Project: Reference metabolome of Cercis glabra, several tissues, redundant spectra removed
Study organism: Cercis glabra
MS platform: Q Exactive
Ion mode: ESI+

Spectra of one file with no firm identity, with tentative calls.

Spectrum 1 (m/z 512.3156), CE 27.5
57.0707|7 C4H9+,70.0658|5,88.0760|5,89.0600|5,102.0916|5
105.0701|100 C8H9+,183.1012|10 C10H15O3+,256.2630|15,283.2625|17,287.1630|4
Interpretation: Ion formula probably C34H42NO3+.

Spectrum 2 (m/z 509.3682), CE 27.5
55.0551|48 C4H7+,67.0549|45 C5H7+,69.0705|54 C5H9+,79.0548|42 C6H7+,81.0704|100 C6H9+
83.0860|44 C6H11+,93.0703|44 C7H9+,95.0859|88 C7H11+,107.0858|43 C8H11+,109.1014|57 C8H13+
Interpretation: Ion formula probably C26H53O9+.

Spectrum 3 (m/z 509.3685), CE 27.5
55.0550|26 C4H7+,67.0549|28 C5H7+,69.0705|63 C5H9+,81.0704|100 C6H9+,83.0860|30 C6H11+
95.0858|94 C7H11+,97.1015|21 C7H13+,109.1014|55 C8H13+,123.1169|31 C9H15+,293.2828|20
Interpretation: Ion formula probably C26H53O9+.

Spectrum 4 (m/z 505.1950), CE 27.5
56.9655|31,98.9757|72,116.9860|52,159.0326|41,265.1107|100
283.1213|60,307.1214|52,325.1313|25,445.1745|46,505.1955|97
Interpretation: Reads as calcium adduct ion (CaC16H38N4O9Cl+).

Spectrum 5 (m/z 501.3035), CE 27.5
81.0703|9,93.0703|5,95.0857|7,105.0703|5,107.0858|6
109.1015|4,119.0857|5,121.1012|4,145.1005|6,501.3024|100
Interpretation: Small ions: 121.1012 C9H13+, 119.0857 C9H11+, 109.1015 C8H13+, 107.0858 C8H11+, 105.0703 C8H9+, 95.0857 C7H11+, 93.0703 C7H9+, 81.0703 C6H9+. Ranked ion formulas (unconfirmed): C30H45O4S+ (94% of fragment height); C26H45O9+ (94% of fragment height); C24H46NaO9+ (94% of fragment height). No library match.

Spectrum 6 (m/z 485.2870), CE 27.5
57.0343|17 C3H5O+,57.0706|51 C4H9+,67.0549|9 C5H7+,69.0705|10 C5H9+,71.0861|30 C5H11+
81.0704|13 C6H9+,85.1017|16 C6H13+,95.0858|16 C7H11+,98.9844|11 H4O4P+,313.2729|100 C19H37O3+ loss of C3H9O6P
Interpretation: Tentatively the lipid LPG 16:0 (C22H45O9P, [M+H]+).

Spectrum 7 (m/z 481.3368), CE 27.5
69.0705|37 C5H9+,81.0704|83 C6H9+,95.0858|100 C7H11+,107.0858|30 C8H11+,109.1014|67 C8H13+
121.1011|30 C9H13+,123.1167|42 C9H15+,135.1167|29 C10H15+,137.1322|29 C10H17+,247.2414|47 C18H31+
Interpretation: Likely formula C24H48O9 ([M+H]+, ion C24H49O9+).

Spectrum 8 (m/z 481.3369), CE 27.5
55.0550|28 C4H7+,67.0549|27 C5H7+,69.0705|50 C5H9+,81.0703|100 C6H9+,83.0859|32 C6H11+
95.0858|95 C7H11+,107.0857|22 C8H11+,109.1013|62 C8H13+,123.1167|34 C9H15+,283.2625|52 C18H35O2+ loss of C6H14O7
Interpretation: Likely formula C24H48O9 ([M+H]+, ion C24H49O9+). Class: Fatty Acyls.

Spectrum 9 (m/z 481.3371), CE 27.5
55.0550|28 C4H7+,67.0549|28 C5H7+,69.0706|55 C5H9+,81.0704|100 C6H9+,83.0861|26 C6H11+
95.0859|79 C7H11+,107.0858|22 C8H11+,109.1015|54 C8H13+,123.1169|37 C9H15+,283.2627|40 C18H35O2+ loss of C6H14O7
Interpretation: Likely formula C24H48O9 ([M+H]+, ion C24H49O9+). Class: Fatty Acyls.

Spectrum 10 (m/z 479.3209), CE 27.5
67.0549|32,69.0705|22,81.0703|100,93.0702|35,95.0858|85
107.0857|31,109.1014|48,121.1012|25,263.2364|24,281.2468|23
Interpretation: Ranked ion formulas (unconfirmed): C24H47O9+ (100% of fragment height). Top candidate: [M+H]+ of C24H46O9. Under C24H47O9+: assigned ions: 281.2468 C18H33O2+, 263.2364 C18H31O+, 121.1012 C9H13+, 109.1014 C8H13+, 107.0857 C8H11+, 95.0858 C7H11+, 93.0702 C7H9+, 81.0703 C6H9+, 69.0705 C5H9+, 67.0549 C5H7+. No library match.

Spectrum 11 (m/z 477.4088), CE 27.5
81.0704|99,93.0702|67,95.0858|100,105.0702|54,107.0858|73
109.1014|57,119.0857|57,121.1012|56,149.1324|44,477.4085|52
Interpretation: Ranked ion formulas (unconfirmed): C34H53O+ (100% of fragment height). Under C34H53O+: assigned ions: 149.1324 C11H17+, 121.1012 C9H13+, 119.0857 C9H11+, 109.1014 C8H13+, 107.0858 C8H11+, 105.0702 C8H9+, 95.0858 C7H11+, 93.0702 C7H9+, 81.0704 C6H9+. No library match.

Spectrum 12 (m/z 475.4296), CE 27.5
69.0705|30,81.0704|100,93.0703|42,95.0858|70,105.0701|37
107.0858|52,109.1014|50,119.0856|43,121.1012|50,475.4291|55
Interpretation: Ranked ion formulas (unconfirmed): C35H55+ (97% of fragment height). Under C35H55+: peaks explained: 121.1012 C9H13+, 119.0856 C9H11+, 109.1014 C8H13+, 107.0858 C8H11+, 105.0701 C8H9+, 95.0858 C7H11+, 93.0703 C7H9+, 81.0704 C6H9+, 69.0705 C5H9+. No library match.

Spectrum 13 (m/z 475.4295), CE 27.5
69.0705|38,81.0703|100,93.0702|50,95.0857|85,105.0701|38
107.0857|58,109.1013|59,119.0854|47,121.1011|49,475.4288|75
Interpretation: Ranked ion formulas (unconfirmed): C35H55+ (100% of fragment height). Under C35H55+: main product ions: 121.1011 C9H13+, 119.0854 C9H11+, 109.1013 C8H13+, 107.0857 C8H11+, 105.0701 C8H9+, 95.0857 C7H11+, 93.0702 C7H9+, 81.0703 C6H9+, 69.0705 C5H9+. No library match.

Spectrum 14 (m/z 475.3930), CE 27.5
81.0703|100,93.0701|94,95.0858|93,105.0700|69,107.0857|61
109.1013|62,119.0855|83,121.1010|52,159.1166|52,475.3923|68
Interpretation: Ranked ion formulas (unconfirmed): C34H51O+ (100% of fragment height). Under C34H51O+: assigned ions: 159.1166 C12H15+, 121.1010 C9H13+, 119.0855 C9H11+, 109.1013 C8H13+, 107.0857 C8H11+, 105.0700 C8H9+, 95.0858 C7H11+, 93.0701 C7H9+, 81.0703 C6H9+. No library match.

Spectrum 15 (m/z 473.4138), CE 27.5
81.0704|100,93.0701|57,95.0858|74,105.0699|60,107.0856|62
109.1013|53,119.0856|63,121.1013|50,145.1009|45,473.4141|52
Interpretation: Ranked ion formulas (unconfirmed): C35H53+ (100% of fragment height). Under C35H53+: fragments: 145.1009 C11H13+, 121.1013 C9H13+, 119.0856 C9H11+, 109.1013 C8H13+, 107.0856 C8H11+, 105.0699 C8H9+, 95.0858 C7H11+, 93.0701 C7H9+, 81.0704 C6H9+. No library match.

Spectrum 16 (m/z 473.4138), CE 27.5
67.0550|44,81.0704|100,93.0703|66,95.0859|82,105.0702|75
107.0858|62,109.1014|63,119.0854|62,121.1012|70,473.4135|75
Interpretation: Ranked ion formulas (unconfirmed): C35H53+ (100% of fragment height). Under C35H53+: assigned ions: 121.1012 C9H13+, 119.0854 C9H11+, 109.1014 C8H13+, 107.0858 C8H11+, 105.0702 C8H9+, 95.0859 C7H11+, 93.0703 C7H9+, 81.0704 C6H9+, 67.0550 C5H7+. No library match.

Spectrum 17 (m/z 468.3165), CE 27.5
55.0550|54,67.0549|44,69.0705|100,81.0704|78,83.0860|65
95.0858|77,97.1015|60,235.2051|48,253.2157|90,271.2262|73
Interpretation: Ranked ion formulas (unconfirmed): C22H46NO9+ (95% of fragment height). Top candidate: [M+NH4]+ of C22H42O9. Under C22H46NO9+: fragments: 271.2262 C16H31O3+, 253.2157 C16H29O2+, 235.2051 C16H27O+, 97.1015 C7H13+, 95.0858 C7H11+, 83.0860 C6H11+, 81.0704 C6H9+, 69.0705 C5H9+, 67.0549 C5H7+, 55.0550 C4H7+. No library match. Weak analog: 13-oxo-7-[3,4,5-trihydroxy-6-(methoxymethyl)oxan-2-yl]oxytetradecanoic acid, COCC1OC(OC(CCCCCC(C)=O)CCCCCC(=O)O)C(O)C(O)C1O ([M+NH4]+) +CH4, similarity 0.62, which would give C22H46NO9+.

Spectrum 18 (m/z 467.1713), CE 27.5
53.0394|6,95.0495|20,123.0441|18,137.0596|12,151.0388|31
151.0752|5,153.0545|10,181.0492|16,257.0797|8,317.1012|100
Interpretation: Small ions: 123.0441 C7H7O2+, 95.0495 C6H7O+. Ranked ion formulas (unconfirmed): C26H27O8+ (92% of fragment height). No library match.

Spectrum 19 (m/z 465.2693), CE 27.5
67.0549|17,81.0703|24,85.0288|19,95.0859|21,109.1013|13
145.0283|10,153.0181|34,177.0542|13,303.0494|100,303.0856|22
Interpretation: Small ions: 109.1013 C8H13+, 95.0859 C7H11+, 85.0288 C4H5O2+, 81.0703 C6H9+, 67.0549 C5H7+. Formula: undetermined. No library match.

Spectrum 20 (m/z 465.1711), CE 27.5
57.0343|14 C3H5O+,71.0498|94 C4H7O+,75.0446|3,83.0496|6 C5H7O+,85.0289|100 C4H5O2+
111.0441|3,120.0804|3,129.0545|27 C6H9O3+,147.0650|13 C6H11O4+,164.0914|6 C6H14NO4+
Interpretation: Likely formula C18H25NO12 ([M+NH4]+, ion C18H29N2O12+).
Chance of each structure for C18H25NO12 [M+NH4]+: CC1OC(OC2C(Oc3ccc([N+](=O)[O-])cc3)OC(CO)C(O)C2O)C(O)C(O)C1O, p=21%; CC1OC(OC2C(O)C(CO)OC(Oc3ccc([N+](=O)[O-])cc3)C2O)C(O)C(O)C1O, p=4%; none of these, p=75%

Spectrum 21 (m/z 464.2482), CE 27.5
93.0702|28 C7H9+,119.0856|100 C9H11+,121.1012|43 C9H13+,149.0960|19 C10H13O+,159.0802|22 C11H11O+
167.1064|27 C10H15O2+,173.1322|36 C13H17+,201.1272|28 C14H17O+,219.1375|17 C14H19O2+,237.1480|43 C14H21O3+
Interpretation: Ion formula probably C21H38NO10+.
Chance of each structure for C21H34O10 [M+NH4]+: CC(=CCC(COC1OC(CO)C(O)C(O)C1O)C(C)C(=O)O)CC1CC(C)C(=O)O1, p=14%; none of these, p=86%

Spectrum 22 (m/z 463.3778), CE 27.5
55.0550|17 C4H7+,69.0705|53 C5H9+,81.0703|14 C6H9+,83.0861|23 C6H11+,95.0858|13 C7H11+
137.0957|15 C9H13O+,149.0959|19 C10H13O+,165.0907|100 C10H13O2+,205.1223|16 C13H17O2+,427.3566|40 C29H47O2+ loss of 2 H2O
Interpretation: Tentatively Cc1c(C)c2c(c(C)c1O)CCC(C)(CCCC(C)CCCC(C)(O)CCCC(C)(C)O)O2 or a related isomer (C29H50O4, [M+H]+). Class: Prenol lipids.
Chance of each structure for C29H50O4 [M+H]+: Cc1c(C)c2c(c(C)c1O)CCC(C)(CCCC(C)CCCC(C)(O)CCCC(C)(C)O)O2, p=15%; Cc1c(C)c2c(c(C)c1O)CCC(C)(CCCC(C)CC(O)CC(C)CCCC(C)(C)O)O2, p=5%; none of these, p=80%

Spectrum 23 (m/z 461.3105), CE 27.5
67.0549|27 C5H7+,81.0704|71 C6H9+,85.0289|27 C4H5O2+,93.0703|26 C7H9+,95.0859|86 C7H11+
107.0857|23 C8H11+,109.1014|42 C8H13+,123.1167|20 C9H15+,165.0907|100 C10H13O2+,263.2363|30 C18H31O+ loss of C6H14O7
Interpretation: Ion formula probably C24H45O8+.

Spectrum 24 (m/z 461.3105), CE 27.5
67.0549|34 C5H7+,69.0705|20 C5H9+,81.0704|100 C6H9+,85.0289|23 C4H5O2+,93.0702|23 C7H9+
95.0859|84 C7H11+,107.0858|20 C8H11+,109.1014|44 C8H13+,123.1169|26 C9H15+,263.2364|23 C18H31O+ loss of C6H14O7
Interpretation: Ion formula probably C24H45O8+.

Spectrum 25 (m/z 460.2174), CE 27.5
69.0341|4,85.0289|6 C4H5O2+,95.0858|5 C7H11+,97.0649|4,119.0853|3
123.0804|97 C8H11O+,139.0392|7 C7H7O3+,165.0908|100 C10H13O2+,199.1113|4,263.1275|22 C15H19O4+ loss of C6H15NO6
Interpretation: Ion formula probably C21H34NO10+.

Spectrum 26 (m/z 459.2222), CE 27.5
81.0704|21 C6H9+,95.0858|33 C7H11+,107.0857|21 C8H11+,109.1014|100 C8H13+,119.0856|24 C9H11+
133.1010|19 C10H13+,135.1166|75 C10H15+,175.1478|25 C13H19+,193.1584|32 C13H21O+,211.1689|60 C13H23O2+
Interpretation: Tentatively CC1=CC(=O)CC(C)(C)C1CCC(C)OC1OC(COC(=O)CC(=O)O)C(O)C(O)C1O or a related isomer (C22H34O10, [M+H]+). Class: Fatty Acyls.
Chance of each structure for C22H34O10 [M+H]+: CC1=CC(=O)CC(C)(C)C1CCC(C)OC1OC(COC(=O)CC(=O)O)C(O)C(O)C1O, p=67%; none of these, p=33%

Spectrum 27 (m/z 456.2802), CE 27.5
57.0343|12 C3H5O+,71.0497|75 C4H7O+,75.0447|5 C3H7O2+,83.0497|8 C5H7O+,85.0289|100 C4H5O2+
97.0287|5 C5H5O2+,127.0390|5 C6H7O3+,129.0545|24 C6H9O3+,145.0494|4 C6H9O4+,147.0650|13 C6H11O4+
Interpretation: Tentatively CCCCCCCCOC1OC(COC2OC(C)C(O)C(O)C2O)C(O)C(O)C1O or a related isomer (C20H38O10, [M+NH4]+). Class: Fatty Acyls.
Chance of each structure for C20H38O10 [M+NH4]+: CCCCCCCCOC1OC(COC2OC(C)C(O)C(O)C2O)C(O)C(O)C1O, p=7%; CCCCCCCCOC1OC(CO)C(O)C(O)C1OC1OC(C)C(O)C(O)C1O, p=4%; CCCCCCCCOC1OC(CO)C(O)C(OC2OC(C)C(O)C(O)C2O)C1O, p=3%; none of these, p=86%

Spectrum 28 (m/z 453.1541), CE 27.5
95.0495|19 C6H7O+,107.0493|13 C7H7O+,123.0440|25 C7H7O2+,131.0338|12 C5H7O4+,151.0388|35 C8H7O3+
153.0544|41 C8H9O3+,181.0491|18 C9H9O4+,257.0802|50 C15H13O4+ loss of C10H12O4,285.0746|12,303.0859|100 C16H15O6+ loss of C9H10O2
Interpretation: Ion formula probably C25H25O8+.

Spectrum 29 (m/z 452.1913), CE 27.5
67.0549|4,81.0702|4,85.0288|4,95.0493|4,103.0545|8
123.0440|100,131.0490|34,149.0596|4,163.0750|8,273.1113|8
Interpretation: Ranked ion formulas (unconfirmed): C22H30NO9+ (100% of fragment height). Top candidate: [M+NH4]+ of C22H26O9. Under C22H30NO9+: fragments: 273.1113 C16H17O4+, 163.0750 C10H11O2+, 131.0490 C9H7O+, 123.0440 C7H7O2+, 103.0545 C8H7+. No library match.

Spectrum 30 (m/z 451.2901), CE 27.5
55.0551|67 C4H7+,67.0550|52 C5H7+,69.0706|100 C5H9+,81.0705|84 C6H9+,83.0861|65 C6H11+
95.0860|90 C7H11+,97.1016|59 C7H13+,121.1011|41 C9H13+,235.2054|59 C16H27O+,253.2159|64 C16H29O2+ loss of C6H14O7
Interpretation: Likely formula C22H42O9 ([M+H]+, ion C22H43O9+).

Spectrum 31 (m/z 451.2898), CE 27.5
55.0550|60 C4H7+,67.0549|60 C5H7+,69.0706|100 C5H9+,81.0704|94 C6H9+,83.0860|57 C6H11+
93.0703|48 C7H9+,95.0859|82 C7H11+,97.1015|47 C7H13+,109.1014|50 C8H13+,253.2156|79 C16H29O2+ loss of C6H14O7
Interpretation: Likely formula C22H42O9 ([M+H]+, ion C22H43O9+).

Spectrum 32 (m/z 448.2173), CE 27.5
57.0343|13 C3H5O+,71.0498|82 C4H7O+,75.0446|5 C3H7O2+,83.0497|10 C5H7O+,85.0289|100 C4H5O2+
97.0285|5 C5H5O2+,105.0701|59 C8H9+,119.0856|11 C9H11+,129.0544|24 C6H9O3+,147.0652|17 C6H11O4+
Interpretation: Tentatively CC1OC(OC2C(O)C(CO)OC(OCCc3ccccc3)C2O)C(O)C(O)C1O or a related isomer (C20H30O10, [M+NH4]+). Class: Organooxygen compounds.

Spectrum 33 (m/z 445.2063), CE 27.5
91.0545|16 C7H7+,95.0494|17 C6H7O+,105.0702|26 C8H9+,119.0855|32 C9H11+,121.0649|19 C8H9O+
131.0854|22 C10H11+,135.0804|28 C9H11O+,175.0753|27 C11H11O2+,247.1324|25 C15H19O3+ loss of C6H14O7,265.1428|100 C15H21O4+ loss of C6H12O6
Interpretation: Tentatively dihydrophaseic acid 4-O-glucoside, CC(C=CC1(O)C2(C)COC1(C)CC(OC1OC(CO)C(O)C(O)C1O)C2)=CC(=O)O or a related isomer (C21H32O10, [M+H]+). Class: Prenol lipids.
Chance of each structure for C21H32O10 [M+H]+: dihydrophaseic acid 4-O-glucoside, CC(C=CC1(O)C2(C)COC1(C)CC(OC1OC(CO)C(O)C(O)C1O)C2)=CC(=O)O, p=37%; none of these, p=63%

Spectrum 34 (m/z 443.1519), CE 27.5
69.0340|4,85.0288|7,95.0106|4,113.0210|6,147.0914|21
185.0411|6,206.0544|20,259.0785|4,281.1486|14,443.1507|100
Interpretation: Small ions: 147.0914 C9H11N2+, 85.0288 C4H5O2+, 69.0340 C4H5O+. Ranked ion formulas (unconfirmed): C16H23N6O9+ (88% of fragment height). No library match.
